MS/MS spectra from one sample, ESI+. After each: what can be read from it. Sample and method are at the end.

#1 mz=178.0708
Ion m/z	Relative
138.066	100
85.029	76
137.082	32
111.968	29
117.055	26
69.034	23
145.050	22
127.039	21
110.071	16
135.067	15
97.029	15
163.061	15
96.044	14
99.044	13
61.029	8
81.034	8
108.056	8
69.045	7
Best ion formula, uncertain: C6H12NO5+. It comes off at 0.6 min.

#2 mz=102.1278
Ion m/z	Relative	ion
102.128	100	C6H16N+ precursor
74.097	15	C4H12N+ loss of C2H4
60.045	10
58.066	4	C3H8N+ loss of C3H8
84.960	2
85.029	2
84.081	2
74.060	2
72.081	2	C4H10N+ loss of C2H6
57.070	1	C4H9+ loss of C2H7N
56.050	1
56.965	1
84.044	1
57.034	1
97.008	1
60.081	1	C3H10N+ loss of C3H6
75.100	1
C6H16N+; most likely C6H15N as [M+H]+. No structure assigned. Likely class: Organonitrogen compounds. Confidence 0.82. It comes off at 0.6 min.
Ranked candidates for C6H15N [M+H]+: Triethylamine, CCN(CC)CC: 0.42; other: 0.58

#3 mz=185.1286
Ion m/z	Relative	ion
126.091	100	C7H12NO+ loss of C2H5NO
125.107	28	C7H13N2+ loss of C2H4O2
185.129	22	C9H17N2O2+ precursor
86.097	21	C5H12N+ loss of C4H5NO2
125.000	13
143.118	12	C7H15N2O+ loss of C2H2O
149.071	9
84.960	9
127.095	9
167.082	9
100.076	7	C5H10NO+ loss of C4H7NO
126.055	6	C6H8NO2+ loss of C3H9N
98.060	6	C5H8NO+ loss of C4H9NO
117.980	5
60.081	5	C3H10N+
163.941	5
114.956	5
121.076	4	C7H9N2+ loss of C2H8O2
C9H17N2O2+; most likely C9H16N2O2 as [M+H]+. No structure assigned. Confidence 0.72. It comes off at 0.6 min.
Ranked candidates for C9H16N2O2 [M+H]+: N-[3-(2-oxopyrrolidin-1-yl)propyl]acetamide, CC(=O)NCCCN1CCCC1=O: 0.39; N-(4-acetamidobutyl)prop-2-enamide, C=CC(=O)NCCCCNC(C)=O (in silico): 0.03; other: 0.58

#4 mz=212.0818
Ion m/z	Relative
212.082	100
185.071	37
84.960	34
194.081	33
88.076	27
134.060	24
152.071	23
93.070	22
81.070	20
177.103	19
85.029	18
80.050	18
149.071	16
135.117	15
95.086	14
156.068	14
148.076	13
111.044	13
Neutral losses: HCN to 185.071. Fragments with one fitting formula: 135.117 C10H15+, 95.086 C7H11+, 93.070 C7H9+, 81.070 C6H9+, 80.050 C5H6N+. It comes off at 1.6 min.

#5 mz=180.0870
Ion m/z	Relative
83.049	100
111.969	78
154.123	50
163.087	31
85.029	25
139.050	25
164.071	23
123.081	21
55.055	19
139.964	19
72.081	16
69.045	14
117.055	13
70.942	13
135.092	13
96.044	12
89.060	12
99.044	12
Best ion formula, uncertain: C6H14NO5+. Some main peaks are unassigned, so the spectrum may be mixed. It comes off at 2.8 min.

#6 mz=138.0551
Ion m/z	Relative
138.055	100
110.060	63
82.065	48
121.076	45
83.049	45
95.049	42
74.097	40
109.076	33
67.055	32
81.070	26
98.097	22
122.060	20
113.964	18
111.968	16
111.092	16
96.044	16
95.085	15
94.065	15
Composition C7H8NO2+; not identified further. It comes off at 3.1 min.

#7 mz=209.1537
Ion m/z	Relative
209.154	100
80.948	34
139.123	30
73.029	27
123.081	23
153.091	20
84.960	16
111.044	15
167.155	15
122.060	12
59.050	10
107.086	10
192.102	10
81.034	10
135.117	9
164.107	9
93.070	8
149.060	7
Best ion formula, uncertain: C13H21O2+. It comes off at 3.6 min.

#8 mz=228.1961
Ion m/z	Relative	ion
160.076	100
95.086	77	C7H11+
175.148	59	C13H19+ loss of 2 H2O + NH3
109.101	52	C8H13+
81.070	42	C6H9+
83.086	27	C6H11+
193.159	26	C13H21O+ loss of H2O + NH3
133.101	22	C10H13+ loss of C3H13NO2
67.055	21	C5H7+
97.101	20	C7H13+
162.073	18
55.055	17	C4H7+
69.070	15	C5H9+
119.086	14	C9H11+
111.080	13	C7H11O+
137.096	11
228.196	11	C13H26NO2+ precursor
97.065	10	C6H9O+
Composition C13H26NO2+; not identified further. Confidence 1.00. It comes off at 3.9 min.

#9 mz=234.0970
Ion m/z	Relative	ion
73.029	100	C3H5O2+
188.092	40	C8H14NO4+ loss of CH2O2
217.107	39
217.097	25
234.097	15	C9H16NO6+ precursor
173.081	13	C8H13O4+ loss of CH3NO2
81.034	13	C5H5O+
215.082	12
138.055	11	C7H8NO2+ loss of C2H8O4
188.070	11
91.894	10
111.044	10	C6H7O2+
155.070	9	C8H11O3+ loss of CH5NO3
101.060	9	C5H9O2+
199.096	9
216.065	7
200.070	7
167.009	6
Composition C9H16NO6+; not identified further. A better scan would help confirm this. Confidence 0.92. It comes off at 4.1 min.

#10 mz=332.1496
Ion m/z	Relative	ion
149.060	100	C9H9O2+
223.064	11
150.063	11
105.034	9	C7H5O+
225.043	6
128.954	5
227.023	3
138.884	3
147.935	2
97.101	2
307.680	2
144.876	2
73.079	2
123.060	2
101.111	2
97.028	2
[M+NH4]+ of C18H18O5; a weak lead is Diethylene glycol dibenzoate, O=C(OCCOCCOC(=O)c1ccccc1)c1ccccc1 or something close to it. This ion alone may not settle the call. Confidence 0.51. It comes off at 4.9 min.

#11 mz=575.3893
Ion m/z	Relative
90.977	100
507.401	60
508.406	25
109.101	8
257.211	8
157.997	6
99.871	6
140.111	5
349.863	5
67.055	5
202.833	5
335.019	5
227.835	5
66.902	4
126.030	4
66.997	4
Fragments with one fitting formula: 109.101 C8H13+, 67.055 C5H7+. It comes off at 5.6 min.

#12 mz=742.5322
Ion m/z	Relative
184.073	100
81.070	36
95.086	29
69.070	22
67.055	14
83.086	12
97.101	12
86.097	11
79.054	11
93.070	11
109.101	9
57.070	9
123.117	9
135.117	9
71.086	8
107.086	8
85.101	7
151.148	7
Fragments with one fitting formula: 151.148 C11H19+, 135.117 C10H15+, 123.117 C9H15+, 109.101 C8H13+, 107.086 C8H11+, 97.101 C7H13+, 95.086 C7H11+, 93.070 C7H9+, 86.097 C5H12N+, 85.101 C6H13+, 83.086 C6H11+, 81.070 C6H9+, 79.054 C6H7+, 71.086 C5H11+, 69.070 C5H9+, 67.055 C5H7+. It comes off at 6.1 min.

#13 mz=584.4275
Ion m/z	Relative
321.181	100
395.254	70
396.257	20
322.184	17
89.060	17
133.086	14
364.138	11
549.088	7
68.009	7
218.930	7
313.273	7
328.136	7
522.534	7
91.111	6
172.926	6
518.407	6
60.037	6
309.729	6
Fragments with one fitting formula: 133.086 C6H13O3+, 89.060 C4H9O2+. Commonly read as 89.060 (polyethylene glycol unit), though other structures fit. It comes off at 6.2 min.

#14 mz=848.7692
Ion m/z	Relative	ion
95.086	100	C7H11+
81.070	95	C6H9+
57.070	73	C4H9+
67.055	70	C5H7+
69.070	58	C5H9+
109.101	53	C8H13+
83.086	49	C6H11+
71.086	43	C5H11+
121.101	42	C9H13+
549.489	39	C35H65O4+
550.491	34
97.101	33	C7H13+
85.101	30	C6H13+
55.055	27	C4H7+
123.117	21	C9H15+
107.086	20	C8H11+
135.117	17	C10H15+
93.070	16	C7H9+
Best ion formula, uncertain: C53H102NO6+. It comes off at 6.5 min.

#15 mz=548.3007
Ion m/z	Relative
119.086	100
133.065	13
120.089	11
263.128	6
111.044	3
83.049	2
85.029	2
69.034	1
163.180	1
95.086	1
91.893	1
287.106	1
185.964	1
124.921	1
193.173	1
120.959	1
Ranked ion formulas (unconfirmed): C33H42NO6+, score 0.72. Assuming C33H42NO6+: peaks explained: 263.128 C15H19O4+, 133.065 C9H9O+, 119.086 C9H11+. It comes off at 6.5 min.

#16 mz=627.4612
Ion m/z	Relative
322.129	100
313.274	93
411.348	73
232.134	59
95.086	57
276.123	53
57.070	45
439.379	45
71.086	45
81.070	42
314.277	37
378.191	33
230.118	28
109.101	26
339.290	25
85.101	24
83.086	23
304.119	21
Fragments with one fitting formula: 109.101 C8H13+, 95.086 C7H11+, 85.101 C6H13+, 83.086 C6H11+, 81.070 C6H9+, 71.086 C5H11+, 57.070 C4H9+. It comes off at 6.8 min.

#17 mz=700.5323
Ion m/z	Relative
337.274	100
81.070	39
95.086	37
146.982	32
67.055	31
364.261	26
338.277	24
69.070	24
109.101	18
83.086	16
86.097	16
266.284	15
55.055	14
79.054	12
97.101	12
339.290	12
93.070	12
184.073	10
Ranked ion formulas (unconfirmed): C46H70NO4+, score 0.09. Fragments with one fitting formula: 109.101 C8H13+, 97.101 C7H13+, 95.086 C7H11+, 93.070 C7H9+, 86.097 C5H12N+, 83.086 C6H11+, 81.070 C6H9+, 79.054 C6H7+, 69.070 C5H9+, 67.055 C5H7+, 55.055 C4H7+. It comes off at 6.8 min.

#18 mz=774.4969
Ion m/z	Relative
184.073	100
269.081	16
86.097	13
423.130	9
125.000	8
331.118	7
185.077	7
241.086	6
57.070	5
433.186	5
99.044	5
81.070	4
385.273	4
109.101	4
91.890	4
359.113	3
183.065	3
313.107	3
Fragments with one fitting formula: 86.097 C5H12N+, 57.070 C4H9+. It comes off at 6.9 min.

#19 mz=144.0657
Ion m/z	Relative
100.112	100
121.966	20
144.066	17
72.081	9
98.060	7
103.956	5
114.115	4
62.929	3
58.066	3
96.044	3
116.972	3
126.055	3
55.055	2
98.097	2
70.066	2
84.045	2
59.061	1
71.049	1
Composition C6H10NO3+; not identified further. This ion alone may not settle the call. Some main peaks are unassigned, so the spectrum may be mixed. It comes off at 6.9 min.

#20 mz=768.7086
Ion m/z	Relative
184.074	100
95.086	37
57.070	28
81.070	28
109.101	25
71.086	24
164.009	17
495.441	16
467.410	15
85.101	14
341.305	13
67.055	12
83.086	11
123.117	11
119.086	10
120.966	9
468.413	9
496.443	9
Fragments with one fitting formula: 123.117 C9H15+, 119.086 C9H11+, 109.101 C8H13+, 95.086 C7H11+, 85.101 C6H13+, 83.086 C6H11+, 81.070 C6H9+, 71.086 C5H11+, 67.055 C5H7+, 57.070 C4H9+. It comes off at 7.0 min.

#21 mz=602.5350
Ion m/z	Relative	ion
313.274	100	C19H37O3+
311.258	39	C19H35O3+
314.277	26
81.070	25	C6H9+
57.070	22	C4H9+
95.086	21	C7H11+
71.086	21	C5H11+
67.055	20	C5H7+
83.086	19	C6H11+
109.101	14	C8H13+
121.101	11	C9H13+
69.070	11	C5H9+
97.101	10	C7H13+
123.117	9	C9H15+
135.117	8	C10H15+
85.101	8	C6H13+
137.132	8	C10H17+
93.070	7	C7H9+
Best ion formula, uncertain: C35H72NO6+. It comes off at 7.1 min.

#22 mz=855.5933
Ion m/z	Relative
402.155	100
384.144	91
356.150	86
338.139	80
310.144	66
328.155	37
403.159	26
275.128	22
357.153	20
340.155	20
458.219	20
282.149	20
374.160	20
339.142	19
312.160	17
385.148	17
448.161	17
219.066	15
Not annotated. It comes off at 7.4 min.

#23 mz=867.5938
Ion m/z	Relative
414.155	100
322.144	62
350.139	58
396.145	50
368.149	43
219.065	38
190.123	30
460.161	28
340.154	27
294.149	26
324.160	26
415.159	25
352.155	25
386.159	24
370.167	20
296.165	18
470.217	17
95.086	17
Fragments with one fitting formula: 95.086 C7H11+. It comes off at 7.5 min.

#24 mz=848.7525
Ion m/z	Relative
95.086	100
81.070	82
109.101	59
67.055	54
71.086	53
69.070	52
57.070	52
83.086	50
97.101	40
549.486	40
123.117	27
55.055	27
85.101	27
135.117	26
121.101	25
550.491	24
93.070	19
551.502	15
Fragments with one fitting formula: 135.117 C10H15+, 123.117 C9H15+, 121.101 C9H13+, 109.101 C8H13+, 97.101 C7H13+, 95.086 C7H11+, 93.070 C7H9+, 85.101 C6H13+, 83.086 C6H11+, 81.070 C6H9+, 71.086 C5H11+, 69.070 C5H9+, 67.055 C5H7+, 57.070 C4H9+. It comes off at 7.7 min.

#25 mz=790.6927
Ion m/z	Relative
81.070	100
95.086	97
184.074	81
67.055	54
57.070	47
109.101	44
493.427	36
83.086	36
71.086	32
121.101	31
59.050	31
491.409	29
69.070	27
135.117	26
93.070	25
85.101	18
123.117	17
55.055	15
Fragments with one fitting formula: 135.117 C10H15+, 123.117 C9H15+, 121.101 C9H13+, 109.101 C8H13+, 95.086 C7H11+, 93.070 C7H9+, 85.101 C6H13+, 83.086 C6H11+, 81.070 C6H9+, 71.086 C5H11+, 69.070 C5H9+, 67.055 C5H7+, 55.055 C4H7+. It comes off at 8.1 min.

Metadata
Species: Homo sapiens
MS platform: Q Exactive
Run details: material: human milk
Keywords: Human milk, Breastmilk
MassIVE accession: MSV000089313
